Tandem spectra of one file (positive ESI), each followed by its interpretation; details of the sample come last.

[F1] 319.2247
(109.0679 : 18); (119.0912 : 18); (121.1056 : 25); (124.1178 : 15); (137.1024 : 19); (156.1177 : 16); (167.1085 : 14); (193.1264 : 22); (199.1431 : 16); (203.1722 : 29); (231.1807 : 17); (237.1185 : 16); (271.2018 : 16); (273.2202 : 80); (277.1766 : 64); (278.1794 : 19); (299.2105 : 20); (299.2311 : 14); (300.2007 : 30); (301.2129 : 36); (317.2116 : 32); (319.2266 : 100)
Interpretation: Ion formula probably C20H31O3+. Some main peaks are unassigned, so the spectrum may be mixed. Elutes at 4.3 min.

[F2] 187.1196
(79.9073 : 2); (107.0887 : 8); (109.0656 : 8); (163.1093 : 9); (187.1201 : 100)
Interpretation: Ion formula probably C10H16N2Na+. This ion alone may not settle the call. Elutes at 4.3 min.

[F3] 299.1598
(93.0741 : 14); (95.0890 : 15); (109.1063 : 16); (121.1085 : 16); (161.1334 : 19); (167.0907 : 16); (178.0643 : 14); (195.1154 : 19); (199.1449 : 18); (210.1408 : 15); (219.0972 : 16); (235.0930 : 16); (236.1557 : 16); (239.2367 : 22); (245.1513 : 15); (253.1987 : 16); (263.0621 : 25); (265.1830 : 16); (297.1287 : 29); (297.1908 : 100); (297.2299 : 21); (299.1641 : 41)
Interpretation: The ion is C17H24NaO3+. This ion alone may not settle the call. Some main peaks are unassigned, so the spectrum may be mixed. Elutes at 4.3 min.

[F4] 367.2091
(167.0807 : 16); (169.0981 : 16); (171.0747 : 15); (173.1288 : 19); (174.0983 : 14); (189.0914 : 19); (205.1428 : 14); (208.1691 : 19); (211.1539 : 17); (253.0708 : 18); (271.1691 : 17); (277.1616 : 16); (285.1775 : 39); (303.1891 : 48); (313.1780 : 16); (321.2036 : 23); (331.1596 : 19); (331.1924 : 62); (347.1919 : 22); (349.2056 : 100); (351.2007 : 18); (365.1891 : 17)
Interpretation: Ion formula probably C20H31O6+. This scan alone may not settle the call. Some main peaks are unassigned, so the spectrum may be mixed. Elutes at 4.3 min.

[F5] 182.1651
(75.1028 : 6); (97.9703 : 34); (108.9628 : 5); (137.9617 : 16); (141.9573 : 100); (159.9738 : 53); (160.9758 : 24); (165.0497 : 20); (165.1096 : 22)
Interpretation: Ion formula probably C10H20N3+. This ion alone may not settle the call. Some main peaks are unassigned, so the spectrum may be mixed. Elutes at 4.3 min.

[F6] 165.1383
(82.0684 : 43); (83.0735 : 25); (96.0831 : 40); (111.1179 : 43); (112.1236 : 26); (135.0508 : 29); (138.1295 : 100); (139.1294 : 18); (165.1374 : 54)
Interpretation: Ion formula probably C10H17N2+. This scan alone may not settle the call. Some main peaks are unassigned, so the spectrum may be mixed. Elutes at 4.4 min.

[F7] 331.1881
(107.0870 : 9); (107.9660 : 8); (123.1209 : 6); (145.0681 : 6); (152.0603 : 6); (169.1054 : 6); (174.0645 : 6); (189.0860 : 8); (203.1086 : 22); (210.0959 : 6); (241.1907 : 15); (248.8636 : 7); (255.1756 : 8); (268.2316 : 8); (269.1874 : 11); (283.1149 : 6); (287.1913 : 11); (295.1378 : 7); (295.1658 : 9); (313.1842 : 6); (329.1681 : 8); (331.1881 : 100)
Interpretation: The ion is C20H27O4+. This scan alone may not settle the call. Elutes at 4.4 min.

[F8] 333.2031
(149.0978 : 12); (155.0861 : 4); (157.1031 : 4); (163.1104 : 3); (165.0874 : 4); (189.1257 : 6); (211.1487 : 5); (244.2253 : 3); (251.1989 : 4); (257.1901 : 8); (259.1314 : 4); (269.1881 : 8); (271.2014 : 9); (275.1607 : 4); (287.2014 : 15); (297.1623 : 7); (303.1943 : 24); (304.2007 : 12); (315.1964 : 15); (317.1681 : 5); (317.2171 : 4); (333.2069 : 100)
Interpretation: Ion formula probably C20H29O4+. Elutes at 4.4 min.
Peak assignments: m/z 155.0861 C12H11+; m/z 163.1104 C11H15O+; m/z 189.1257 C13H17O+; m/z 211.1487 C16H19+; m/z 251.1989 C16H27O2+ (loss of C4H2O2); m/z 257.1901 C18H25O+ (loss of C2H4O3); m/z 259.1314 C16H19O3+ (loss of C4H10O); m/z 269.1881 C19H25O+ (loss of CH2O2 + H2O); m/z 275.1607 C17H23O3+ (loss of C3H6O); m/z 287.2014 C19H27O2+ (loss of CH2O2); m/z 303.1943 C19H27O3+ (loss of CH2O); m/z 315.1964 C20H27O3+ (loss of H2O); m/z 333.2069 C20H29O4+ (precursor)

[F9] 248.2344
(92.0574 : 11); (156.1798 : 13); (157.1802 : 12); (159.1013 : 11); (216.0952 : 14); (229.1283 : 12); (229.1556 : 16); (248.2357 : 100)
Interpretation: Ion formula probably C17H30N+. This scan alone may not settle the call. Elutes at 4.4 min.

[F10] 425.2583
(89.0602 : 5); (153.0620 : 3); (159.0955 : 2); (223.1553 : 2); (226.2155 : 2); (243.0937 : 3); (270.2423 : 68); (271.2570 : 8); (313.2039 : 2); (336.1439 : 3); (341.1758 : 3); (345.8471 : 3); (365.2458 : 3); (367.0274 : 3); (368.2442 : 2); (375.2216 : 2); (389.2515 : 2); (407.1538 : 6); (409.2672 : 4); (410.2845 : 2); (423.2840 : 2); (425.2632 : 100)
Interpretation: C20H38N2NaO6+; most likely C20H38N2O6 as [M+Na]+. No structure assigned. This scan alone may not settle the call. Elutes at 4.5 min.
Peak assignments: m/z 89.0602 C4H9O2+; m/z 153.0620 C5H10N2NaO2+; m/z 243.0937 C8H16N2NaO5+; m/z 270.2423 C16H32NO2+; m/z 365.2458 C20H33N2O4+ (loss of H5NaO2); m/z 425.2632 C20H38N2NaO6+ (precursor)
Possible structures for C20H38N2O6 [M+Na]+ (probability): 0.29 CCCCCCCCCCCC(=O)N(CCO)CCN(CC(=O)O)CC(=O)O; 0.04 CCCCCCCCCCCCN(CCN(CC(=O)O)CC(=O)O)CC(=O)O; 0.67 other

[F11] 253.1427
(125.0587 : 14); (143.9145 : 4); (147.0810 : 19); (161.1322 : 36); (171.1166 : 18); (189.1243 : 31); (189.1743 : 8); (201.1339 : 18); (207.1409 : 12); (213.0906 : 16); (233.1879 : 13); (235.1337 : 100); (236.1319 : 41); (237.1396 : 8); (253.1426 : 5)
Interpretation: C14H21O4+; most likely C14H20O4 as [M+H]+. No structure assigned. Elutes at 4.5 min.
Peak assignments: m/z 125.0587 C7H9O2+; m/z 147.0810 C10H11O+; m/z 161.1322 C12H17+ (loss of C2H4O4); m/z 171.1166 C13H15+ (loss of CH6O4); m/z 235.1337 C14H19O3+ (loss of H2O); m/z 253.1426 C14H21O4+ (precursor)

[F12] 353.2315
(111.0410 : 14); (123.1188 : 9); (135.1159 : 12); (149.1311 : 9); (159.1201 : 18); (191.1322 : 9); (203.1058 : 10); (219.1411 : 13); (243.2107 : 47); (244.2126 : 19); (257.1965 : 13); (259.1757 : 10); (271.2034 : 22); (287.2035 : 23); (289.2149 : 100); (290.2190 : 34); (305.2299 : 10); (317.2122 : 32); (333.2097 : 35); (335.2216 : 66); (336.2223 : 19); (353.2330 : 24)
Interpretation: C20H33O5+; most likely C20H32O5 as [M+H]+. No structure assigned. Elutes at 4.5 min.
Peak assignments: m/z 135.1159 C10H15+; m/z 149.1311 C11H17+; m/z 243.2107 C18H27+; m/z 271.2034 C19H27O+ (loss of CH6O4); m/z 287.2035 C19H27O2+ (loss of CH6O3); m/z 289.2149 C19H29O2+ (loss of CH2O2 + H2O); m/z 317.2122 C20H29O3+ (loss of 2 H2O); m/z 335.2216 C20H31O4+ (loss of H2O); m/z 353.2330 C20H33O5+ (precursor)

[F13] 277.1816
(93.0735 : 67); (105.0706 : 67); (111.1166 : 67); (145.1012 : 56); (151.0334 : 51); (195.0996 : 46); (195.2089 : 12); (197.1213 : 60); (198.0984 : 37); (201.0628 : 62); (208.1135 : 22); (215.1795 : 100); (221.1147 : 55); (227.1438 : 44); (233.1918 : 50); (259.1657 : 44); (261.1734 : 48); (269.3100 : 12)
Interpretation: Precursor loses CO2 to 233.1918. By mass alone: 111.1166 C8H15+. Ranked ion formulas (unconfirmed): C17H25O3+ (score 0.24, explains 50%). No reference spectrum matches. Elutes at 4.5 min.

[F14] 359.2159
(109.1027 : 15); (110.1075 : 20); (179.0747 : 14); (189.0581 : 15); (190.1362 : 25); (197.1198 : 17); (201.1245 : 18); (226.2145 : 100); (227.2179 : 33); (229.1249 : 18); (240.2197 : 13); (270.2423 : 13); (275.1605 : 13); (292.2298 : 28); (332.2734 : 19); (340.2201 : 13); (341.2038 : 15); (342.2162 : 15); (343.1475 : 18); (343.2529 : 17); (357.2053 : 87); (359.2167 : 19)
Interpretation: Ion formula probably C20H32NaO4+. This ion alone may not settle the call. Elutes at 4.5 min.

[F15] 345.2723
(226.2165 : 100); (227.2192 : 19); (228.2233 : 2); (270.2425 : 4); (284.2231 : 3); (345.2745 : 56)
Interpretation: [M+H]+ of C18H36N2O4; a weak lead is CCCCCCCCCCCC(=O)NCCN(CCO)CC(=O)O or something close to it. Class: Carboxylic acids and derivatives. Elutes at 4.5 min.
Peak assignments: m/z 226.2165 C14H28NO+; m/z 345.2745 C18H37N2O4+ (precursor)
Possible structures for C18H36N2O4 [M+H]+ (probability): 0.66 CCCCCCCCCCCC(=O)NCCN(CCO)CC(=O)O; 0.34 other

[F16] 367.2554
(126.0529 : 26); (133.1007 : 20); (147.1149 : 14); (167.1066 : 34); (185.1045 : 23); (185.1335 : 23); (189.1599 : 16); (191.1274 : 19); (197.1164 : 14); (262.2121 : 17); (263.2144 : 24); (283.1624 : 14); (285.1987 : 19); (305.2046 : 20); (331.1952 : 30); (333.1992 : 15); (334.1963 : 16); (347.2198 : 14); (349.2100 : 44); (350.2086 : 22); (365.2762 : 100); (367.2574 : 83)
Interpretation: Ion formula probably C18H36N2NaO4+. This ion alone may not settle the call. Elutes at 4.6 min.

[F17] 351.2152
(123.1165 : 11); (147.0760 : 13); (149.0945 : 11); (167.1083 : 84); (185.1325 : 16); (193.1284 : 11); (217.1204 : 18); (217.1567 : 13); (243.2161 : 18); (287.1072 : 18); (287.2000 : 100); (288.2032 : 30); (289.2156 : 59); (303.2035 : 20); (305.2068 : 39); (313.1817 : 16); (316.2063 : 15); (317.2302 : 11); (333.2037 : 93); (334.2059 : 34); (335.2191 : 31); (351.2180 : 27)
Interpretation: C20H31O5+; most likely C20H30O5 as [M+H]+. No structure assigned. Elutes at 4.7 min.
Peak assignments: m/z 123.1165 C9H15+; m/z 149.0945 C10H13O+; m/z 167.1083 C10H15O2+; m/z 185.1325 C14H17+; m/z 217.1204 C14H17O2+; m/z 217.1567 C15H21O+; m/z 287.2000 C19H27O2+ (loss of CH2O2 + H2O); m/z 289.2156 C19H29O2+ (loss of CH2O3); m/z 333.2037 C20H29O4+ (loss of H2O); m/z 351.2180 C20H31O5+ (precursor)

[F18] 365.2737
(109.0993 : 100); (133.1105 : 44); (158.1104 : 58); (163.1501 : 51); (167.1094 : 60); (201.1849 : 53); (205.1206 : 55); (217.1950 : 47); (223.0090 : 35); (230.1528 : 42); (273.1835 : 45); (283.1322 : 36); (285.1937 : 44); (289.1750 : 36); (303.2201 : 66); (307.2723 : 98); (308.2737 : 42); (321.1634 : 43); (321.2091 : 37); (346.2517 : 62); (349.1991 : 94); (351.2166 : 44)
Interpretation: Ion formula probably C19H38N2NaO3+. This scan alone may not settle the call. Some main peaks are unassigned, so the spectrum may be mixed. Elutes at 4.7 min.

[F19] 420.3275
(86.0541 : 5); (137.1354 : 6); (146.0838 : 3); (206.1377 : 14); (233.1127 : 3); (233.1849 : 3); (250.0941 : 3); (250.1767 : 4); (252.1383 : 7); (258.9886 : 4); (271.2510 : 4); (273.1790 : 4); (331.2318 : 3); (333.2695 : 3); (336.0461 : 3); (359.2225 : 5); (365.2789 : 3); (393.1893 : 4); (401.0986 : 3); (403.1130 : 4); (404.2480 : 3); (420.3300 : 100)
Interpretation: No confident formula. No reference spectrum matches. Elutes at 4.7 min.

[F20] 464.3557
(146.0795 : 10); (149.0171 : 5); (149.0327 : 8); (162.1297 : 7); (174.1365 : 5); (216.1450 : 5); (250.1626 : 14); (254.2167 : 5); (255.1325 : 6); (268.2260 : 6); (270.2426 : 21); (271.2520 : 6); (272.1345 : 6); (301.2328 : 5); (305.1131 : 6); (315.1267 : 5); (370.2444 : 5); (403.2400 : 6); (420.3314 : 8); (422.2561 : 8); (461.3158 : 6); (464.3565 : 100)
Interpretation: By mass alone: 146.0795 C6H12NO3+. No confident formula. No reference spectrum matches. Elutes at 4.7 min.

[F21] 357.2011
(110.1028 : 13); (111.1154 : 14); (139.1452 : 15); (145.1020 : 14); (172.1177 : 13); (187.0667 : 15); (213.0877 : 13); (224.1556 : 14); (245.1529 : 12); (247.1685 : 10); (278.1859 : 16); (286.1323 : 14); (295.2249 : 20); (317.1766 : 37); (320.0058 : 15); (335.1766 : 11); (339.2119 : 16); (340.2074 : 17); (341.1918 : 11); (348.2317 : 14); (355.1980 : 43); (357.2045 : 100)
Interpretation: The ion is C20H30NaO4+. This ion alone may not settle the call. Elutes at 4.7 min.

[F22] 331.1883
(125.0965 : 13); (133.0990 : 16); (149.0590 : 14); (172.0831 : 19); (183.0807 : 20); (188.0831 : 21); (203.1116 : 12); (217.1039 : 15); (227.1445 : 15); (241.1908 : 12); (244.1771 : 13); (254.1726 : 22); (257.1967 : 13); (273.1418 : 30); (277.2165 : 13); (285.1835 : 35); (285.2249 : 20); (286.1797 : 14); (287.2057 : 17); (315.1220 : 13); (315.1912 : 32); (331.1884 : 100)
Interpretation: The ion is C20H27O4+. This scan alone may not settle the call. Some main peaks are unassigned, so the spectrum may be mixed. Elutes at 4.8 min.

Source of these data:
Organism or sample type: Homo sapiens
Instrument: maXis
Study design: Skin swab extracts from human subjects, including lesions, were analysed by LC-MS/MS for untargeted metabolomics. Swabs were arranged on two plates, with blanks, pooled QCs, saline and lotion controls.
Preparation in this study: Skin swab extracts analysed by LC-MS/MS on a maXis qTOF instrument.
Material: skin swab extract
Study: skin swabs
Repository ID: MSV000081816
